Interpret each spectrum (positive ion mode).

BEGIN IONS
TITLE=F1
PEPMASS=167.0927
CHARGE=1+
56.0502 8 C3H6N+
59.0611 6 C2H7N2+
67.0550 3
68.0500 4 C4H6N+ (loss of C3H5N3O)
70.0657 5 C4H8N+ (loss of C3H3N3O)
79.0547 5
81.0452 6 C4H5N2+ (loss of C3H6N2O)
81.0704 5
82.0655 4 C5H8N+ (loss of C2H3N3O)
83.0245 3
83.0609 16 C4H7N2+ (loss of C3H4N2O)
93.0705 4
95.0607 4
97.0764 6 C5H9N2+ (loss of C2H2N2O)
98.0717 5 C4H8N3+ (loss of C3H3NO)
107.0607 8 C6H7N2+ (loss of CH4N2O)
109.0762 9 C6H9N2+ (loss of CH2N2O)
110.0717 4
111.0919 8 C6H11N2+ (loss of CN2O)
112.0876 3
120.0561 3
120.0808 4
122.0713 13 C6H8N3+ (loss of CH3NO)
123.0806 3
123.0918 4
124.0870 69 C6H10N3+ (loss of HNCO)
125.0823 100 C5H9N4+ (loss of C2H2O)
126.0661 3
126.0864 3
126.1026 5
138.1026 3
142.9669 5
148.0867 7
150.1024 6
165.1136 12
167.0927 11 C7H11N4O+ precursor
END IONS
Ion C7H11N4O+, likely [M+H]+ of C7H10N4O; structure open. It comes off at 5.0 min.

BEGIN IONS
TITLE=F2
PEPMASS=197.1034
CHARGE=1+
55.0550 33 C4H7+
56.0503 20 C3H6N+
57.0706 22 C4H9+
67.0549 42 C5H7+
68.0501 17 C4H6N+
69.0705 45 C5H9+
70.0657 24 C4H8N+
71.0133 16 C3H3O2+
71.0496 24 C4H7O+
79.0549 31 C6H7+
81.0341 22 C5H5O+
81.0704 51 C6H9+
83.0497 26 C5H7O+
83.0859 17 C6H11+
85.0289 18 C4H5O2+
85.0764 19 C4H9N2+
91.0546 100
93.0703 40
95.0496 16 C6H7O+
95.0607 19 C5H7N2+
95.0860 53
97.0651 18 C6H9O+
105.0703 15
107.0860 19
109.1013 21
110.0716 35 C5H8N3+ (loss of C3H5NO2)
111.0917 18 C6H11N2+ (loss of C2H2N2O2)
112.0872 27 C5H10N3+ (loss of C3H3NO2)
113.0825 89 C4H9N4+ (loss of C4H4O2)
124.0872 18 C6H10N3+ (loss of C2H3NO2)
137.0821 56 C6H9N4+ (loss of C2H4O2)
138.1026 18 C7H12N3+ (loss of CHNO2)
151.0977 23 C7H11N4+ (loss of CH2O2)
155.0929 52 C6H11N4O+ (loss of C2H2O)
179.0930 59 C8H11N4O+ (loss of H2O)
197.1029 36 C8H13N4O2+ precursor
END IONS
Ion C8H13N4O2+, likely [M+H]+ of C8H12N4O2; structure open. A better scan would help confirm this. It comes off at 5.0 min.

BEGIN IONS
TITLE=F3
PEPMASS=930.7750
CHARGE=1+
67.0549 99 C5H7+
69.0705 44 C5H9+
71.0861 27 C5H11+
79.0547 50 C6H7+
81.0704 100 C6H9+
83.0860 28 C6H11+
85.0765 15
91.0546 31 C7H7+
93.0703 54 C7H9+
95.0496 12 C6H7O+
95.0859 74 C7H11+
97.1015 20 C7H13+
105.0702 26 C8H9+
107.0858 35 C8H11+
109.1014 37 C8H13+
119.0858 18 C9H11+
121.1013 24 C9H13+
131.0856 11 C10H11+
133.1013 17 C10H13+
135.1168 18 C10H15+
147.1167 12 C11H15+
149.1323 11 C11H17+
151.1116 13 C10H15O+
161.1324 11 C12H17+
184.0734 23
277.2156 38 C18H29O2+
293.2105 18 C18H29O3+
599.5018 20
601.5165 23
603.5344 12 C39H71O4+
613.4808 30
614.4840 18
615.4963 30
617.5105 11
629.4750 11
631.4885 13
END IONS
Tentative composition C57H104NO8+. It comes off at 5.0 min.

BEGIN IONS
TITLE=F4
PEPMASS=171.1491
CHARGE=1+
55.0550 34 C4H7+
56.0502 19 C3H6N+
57.0707 8 C4H9+
58.0658 8 C3H8N+
59.0611 31 C2H7N2+
67.0549 18 C5H7+
69.0705 16 C5H9+
70.0657 10 C4H8N+
71.0498 8 C4H7O+
72.0450 93 C3H6NO+ (loss of C6H13N)
72.0814 11 C4H10N+ (loss of C5H9NO)
81.0453 8 C4H5N2+ (loss of C5H14O)
81.0704 14 C6H9+ (loss of C3H10N2O)
83.0608 23 C4H7N2+ (loss of C5H12O)
83.0860 31 C6H11+ (loss of C3H8N2O)
84.0449 20 C4H6NO+ (loss of C5H13N)
89.0714 83 C3H9N2O+ (loss of C6H10)
91.0295 11
91.0547 8 C7H7+ (loss of C2H12N2O)
92.0498 37 C6H6N+ (loss of C3H13NO)
93.0577 44 C6H7N+•
93.0702 10 C7H9+ (loss of C2H10N2O)
95.0859 17 C7H11+ (loss of C2H8N2O)
97.0762 9 C5H9N2+ (loss of C4H10O)
98.0717 29
100.1125 8 C6H14N+ (loss of C3H5NO)
107.0859 11 C8H11+ (loss of CH8N2O)
109.1014 10 C8H13+ (loss of CH6N2O)
111.0919 12 C6H11N2+ (loss of C3H8O)
117.0700 7
124.0870 40
125.0710 14
126.1026 10
131.0858 13
132.0557 13
171.1490 100 C9H19N2O+ precursor
END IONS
Ion C9H19N2O+, likely [M+H]+ of C9H18N2O; structure open. It comes off at 5.0 min.

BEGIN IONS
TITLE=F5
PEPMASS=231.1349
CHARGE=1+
56.0502 33 C3H6N+
67.0547 27 C5H7+
79.0549 28 C6H7+
81.0452 39 C4H5N2+
81.0704 32 C6H9+
83.0609 23 C4H7N2+
91.0546 37 C7H7+
93.0702 35 C7H9+
95.0606 32 C5H7N2+
95.0857 29 C7H11+
105.0700 28
107.0606 29 C6H7N2+
107.0855 23
108.0561 23 C5H6N3+
109.0762 23 C6H9N2+
110.0716 39 C5H8N3+
117.0701 28
119.0859 25
122.0715 46 C6H8N3+
124.0871 26 C6H10N3+
131.0856 27
134.0712 36 C7H8N3+ (loss of C4H7N3)
136.0866 31 C7H10N3+ (loss of C4H5N3)
146.0710 22 C8H8N3+ (loss of C3H7N3)
147.0662 34 C7H7N4+ (loss of C4H8N2)
148.0867 80 C8H10N3+ (loss of C3H5N3)
149.0820 44 C7H9N4+ (loss of C4H6N2)
151.0986 23 C7H11N4+ (loss of C4H4N2)
161.0819 24 C8H9N4+ (loss of C3H6N2)
163.0975 31 C8H11N4+ (loss of C3H4N2)
173.0826 23 C9H9N4+ (loss of C2H6N2)
188.0924 47
189.1137 43 C10H13N4+ (loss of CH2N2)
190.1083 47 C9H12N5+ (loss of C2H3N)
229.1193 52
231.1369 100 C11H15N6+ precursor
END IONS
Tentative composition C11H15N6+. This ion alone may not settle the call. It comes off at 5.0 min.

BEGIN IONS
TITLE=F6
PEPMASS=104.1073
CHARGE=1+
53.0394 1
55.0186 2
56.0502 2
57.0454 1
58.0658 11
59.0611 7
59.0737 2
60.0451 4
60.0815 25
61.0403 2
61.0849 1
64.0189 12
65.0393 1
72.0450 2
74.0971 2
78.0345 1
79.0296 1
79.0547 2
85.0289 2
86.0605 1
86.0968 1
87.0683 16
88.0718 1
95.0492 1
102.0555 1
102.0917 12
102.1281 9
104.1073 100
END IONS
Tentative composition C5H14NO+. Possibly formed in the source. It comes off at 5.0 min.

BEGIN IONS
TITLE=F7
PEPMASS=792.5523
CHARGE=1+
57.0706 17 C4H9+
60.0815 6 C3H10N+
67.0549 24 C5H7+
69.0705 7 C5H9+
71.0735 3
71.0862 13 C5H11+
79.0548 17 C6H7+
81.0704 20 C6H9+
83.0860 5 C6H11+
85.0765 7
85.1017 7 C6H13+
86.0969 32 C5H12N+
87.1002 5
91.0546 24 C7H7+
93.0703 14 C7H9+
95.0859 16 C7H11+
97.1017 4
98.9843 4 H4O4P+
105.0702 11 C8H9+
107.0858 6 C8H11+
109.1014 8 C8H13+
117.0701 7 C9H9+
119.0857 7 C9H11+
121.1012 3
124.9999 21 C2H6O4P+
129.0704 5 C10H9+
131.0858 8 C10H11+
145.1013 4
184.0734 100
185.0770 18
186.0780 9
341.3021 3
493.3890 5 C30H53O5+
651.5341 51
652.5377 21
653.5459 6
END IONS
Tentative composition C45H79NO8P+. It comes off at 5.1 min.

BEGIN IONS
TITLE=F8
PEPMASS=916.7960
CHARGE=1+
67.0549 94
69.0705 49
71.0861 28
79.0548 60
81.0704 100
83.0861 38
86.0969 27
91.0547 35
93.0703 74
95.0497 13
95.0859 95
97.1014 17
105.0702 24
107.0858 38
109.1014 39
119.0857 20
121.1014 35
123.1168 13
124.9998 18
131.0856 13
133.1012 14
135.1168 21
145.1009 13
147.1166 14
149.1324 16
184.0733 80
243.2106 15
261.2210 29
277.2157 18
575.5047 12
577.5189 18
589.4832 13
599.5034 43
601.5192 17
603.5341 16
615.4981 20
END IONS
By mass alone: 149.1324 C11H17+, 147.1166 C11H15+, 145.1009 C11H13+, 135.1168 C10H15+, 133.1012 C10H13+, 131.0856 C10H11+, 123.1168 C9H15+, 121.1014 C9H13+, 119.0857 C9H11+, 109.1014 C8H13+, 107.0858 C8H11+, 105.0702 C8H9+, 97.1014 C7H13+, 95.0859 C7H11+, 95.0497 C6H7O+, 93.0703 C7H9+, 91.0547 C7H7+, 86.0969 C5H12N+, 83.0861 C6H11+, 81.0704 C6H9+, 79.0548 C6H7+, 71.0861 C5H11+, 69.0705 C5H9+, 67.0549 C5H7+. Possible markers: 91.0547 (benzyl or tropylium). Formula: undetermined. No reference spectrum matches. It comes off at 5.1 min.

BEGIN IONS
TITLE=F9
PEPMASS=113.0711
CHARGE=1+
54.0346 15 C3H4N+ (loss of C2H5NO)
56.0502 3
59.0372 2
60.0450 4 C2H6NO+ (loss of C3H3N)
68.0499 4 C4H6N+ (loss of CH3NO)
69.0341 5 C4H5O+ (loss of CH4N2)
69.0705 3
70.0657 21 C4H8N+ (loss of HNCO)
71.0609 7 C3H7N2+ (loss of C2H2O)
72.0450 2
72.0813 2
83.0608 100 C4H7N2+ (loss of CH2O)
84.0642 6
85.0764 5 C4H9N2+ (loss of CO)
86.0716 4
89.0024 3
95.0608 7 C5H7N2+ (loss of H2O)
96.0812 6
97.0765 3
111.0745 4
111.0919 23
113.0712 8 C5H9N2O+ precursor
END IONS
Ion C5H9N2O+, likely [M+H]+ of C5H8N2O; structure open. It comes off at 5.1 min.
Chance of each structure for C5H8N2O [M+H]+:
2H-pyrimidin-1-ylmethanol, OCN1C=CC=NC1 (0.05)
3-(2-oxoethylamino)propanenitrile, N#CCCNCC=O (0.05)
not listed (0.90)

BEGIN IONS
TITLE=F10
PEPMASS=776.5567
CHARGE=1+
55.0550 6 C4H7+
57.0706 4 C4H9+
60.0815 6 C3H10N+
67.0548 20 C5H7+
69.0705 7 C5H9+
70.0658 4 C4H8N+
71.0735 3
79.0548 18 C6H7+
81.0704 14 C6H9+
83.0860 4
86.0969 28 C5H12N+
91.0546 20 C7H7+
93.0703 15 C7H9+
95.0859 12 C7H11+
98.9844 4
105.0702 10 C8H9+
107.0858 6 C8H11+
109.1015 5 C8H13+
112.0871 3
114.0664 5
117.0702 5 C9H9+
119.0857 7 C9H11+
121.1013 3
124.9999 21 C2H6O4P+
129.0700 3
131.0856 6 C10H11+
133.1012 4 C10H13+
145.1012 3
184.0733 100
185.0768 9
294.3151 4 C20H40N+
385.2732 39
386.2764 13
387.2864 5
390.2755 3
392.2917 11 C20H43NO4P+
END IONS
Tentative composition C45H79NO7P+. It comes off at 5.1 min.

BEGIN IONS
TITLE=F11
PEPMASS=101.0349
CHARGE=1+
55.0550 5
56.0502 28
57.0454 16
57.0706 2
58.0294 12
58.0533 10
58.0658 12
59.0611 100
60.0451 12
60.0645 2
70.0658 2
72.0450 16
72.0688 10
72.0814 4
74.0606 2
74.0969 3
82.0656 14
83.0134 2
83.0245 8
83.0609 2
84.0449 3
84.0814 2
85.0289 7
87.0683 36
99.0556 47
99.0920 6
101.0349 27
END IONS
Ion C3H5N2O2+, likely [M+H]+ of C3H4N2O2; structure open. Some main peaks are unassigned, so the spectrum may be mixed. It comes off at 5.1 min.

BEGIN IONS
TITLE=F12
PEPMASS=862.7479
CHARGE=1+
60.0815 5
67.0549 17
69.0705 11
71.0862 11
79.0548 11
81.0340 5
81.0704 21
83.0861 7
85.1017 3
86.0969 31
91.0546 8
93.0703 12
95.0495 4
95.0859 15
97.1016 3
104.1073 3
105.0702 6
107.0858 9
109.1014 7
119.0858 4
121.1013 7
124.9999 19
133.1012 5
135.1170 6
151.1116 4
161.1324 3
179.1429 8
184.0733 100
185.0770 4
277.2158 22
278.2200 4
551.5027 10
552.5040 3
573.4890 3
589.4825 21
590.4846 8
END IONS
By mass alone: 135.1170 C10H15+, 121.1013 C9H13+, 109.1014 C8H13+, 107.0858 C8H11+, 105.0702 C8H9+, 95.0859 C7H11+, 93.0703 C7H9+, 91.0546 C7H7+, 86.0969 C5H12N+, 83.0861 C6H11+, 81.0704 C6H9+, 79.0548 C6H7+, 71.0862 C5H11+, 69.0705 C5H9+, 67.0549 C5H7+, 60.0815 C3H10N+. Formula: undetermined. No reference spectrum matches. It comes off at 5.1 min.

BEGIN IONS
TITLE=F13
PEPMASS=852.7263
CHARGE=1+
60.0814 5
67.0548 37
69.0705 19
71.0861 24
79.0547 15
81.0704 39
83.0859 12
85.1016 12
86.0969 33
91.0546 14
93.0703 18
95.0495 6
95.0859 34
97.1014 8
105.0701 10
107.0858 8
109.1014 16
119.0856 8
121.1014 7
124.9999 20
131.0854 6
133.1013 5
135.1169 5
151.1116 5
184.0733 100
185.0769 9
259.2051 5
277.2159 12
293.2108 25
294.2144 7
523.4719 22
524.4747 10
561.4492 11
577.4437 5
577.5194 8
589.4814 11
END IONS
By mass alone: 131.0854 C10H11+, 121.1014 C9H13+, 119.0856 C9H11+, 109.1014 C8H13+, 107.0858 C8H11+, 105.0701 C8H9+, 97.1014 C7H13+, 95.0859 C7H11+, 95.0495 C6H7O+, 93.0703 C7H9+, 91.0546 C7H7+, 86.0969 C5H12N+, 85.1016 C6H13+, 83.0859 C6H11+, 81.0704 C6H9+, 79.0547 C6H7+, 71.0861 C5H11+, 69.0705 C5H9+, 67.0548 C5H7+, 60.0814 C3H10N+. Formula: undetermined. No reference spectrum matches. It comes off at 5.2 min.

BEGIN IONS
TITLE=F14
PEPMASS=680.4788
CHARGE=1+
55.0550 2
57.0706 64 C4H9+
60.0816 2
67.0549 5 C5H7+
81.0706 5 C6H9+
85.0762 3
86.0970 5
91.0545 9 C7H7+
93.0701 3
124.9998 4
137.0418 2
147.1171 4 C11H15+
184.0733 27
251.0462 17
264.2677 4
297.9219 2
327.0776 100 C18H16O4P+
328.0817 18
376.9536 3
383.1404 53 C22H24O4P+
384.1441 5
399.1356 3
439.2023 80 C26H32O4P+
440.2068 21
495.2654 64 C30H40O4P+
496.2691 20
551.3304 27 C34H48O4P+
552.3301 4
607.3907 55 C38H56O4P+ (loss of C4H11N)
608.3894 19 C37H55NO4P+ (loss of C5H12)
663.4535 37 C42H64O4P+ (loss of NH3)
664.4642 17 C42H65O4P+•
END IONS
Tentative composition C42H67NO4P+. Likely class: Organic phosphoric acids and derivatives. It comes off at 5.2 min.

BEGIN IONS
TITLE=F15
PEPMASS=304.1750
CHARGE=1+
58.0658 4
67.0547 3
69.0341 12 C4H5O+ from *C(=O)C(=C)C
69.0704 4
79.0548 3
81.0704 6 C6H9+
91.0547 13 C7H7+
93.0701 4
95.0858 4
105.0699 4 C8H9+
113.0599 100 C6H9O2+ from *CCOC(=O)C(=C)C
114.0632 6
END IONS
Likely C=C(C)C(=O)OCCOCCOCCOC(=O)C(=C)C (C14H22O6, [M+NH4]+). It comes off at 5.2 min.
Chance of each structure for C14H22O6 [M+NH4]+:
C=C(C)C(=O)OCCOCCOCCOC(=O)C(=C)C (0.73)
not listed (0.27)

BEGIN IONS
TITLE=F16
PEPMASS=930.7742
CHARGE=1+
67.0549 100 C5H7+
69.0705 43 C5H9+
71.0861 24 C5H11+
79.0547 47 C6H7+
81.0704 95 C6H9+
83.0860 25 C6H11+
85.0765 24
91.0547 35 C7H7+
93.0703 55 C7H9+
95.0496 14 C6H7O+
95.0859 76 C7H11+
97.1015 16 C7H13+
99.0807 12 C6H11O+
105.0701 24 C8H9+
107.0858 29 C8H11+
109.1014 36 C8H13+
119.0856 17 C9H11+
121.1013 25 C9H13+
123.1170 12 C9H15+
131.0856 12 C10H11+
133.1012 17 C10H13+
135.1168 18 C10H15+
147.1173 10 C11H15+
149.1323 11 C11H17+
151.1117 17 C10H15O+
184.0733 21
277.2154 30
293.2110 10 C18H29O3+
575.5025 10 C37H67O4+
599.5001 11
601.5183 28 C39H69O4+
602.5244 10
613.4825 34 C39H65O5+
614.4856 14
615.4964 28
631.4888 12
END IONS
Tentative composition C57H104NO8+. It comes off at 5.2 min.

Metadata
Organism: Mus musculus
Instrument: Q Exactive
Material: heart slices
Extract: methanol-water (1:1)
Latitude and longitude as deposited: 35.19 N, 97.44 W
Method: C8 column, positive mode, Q Exactive
Title: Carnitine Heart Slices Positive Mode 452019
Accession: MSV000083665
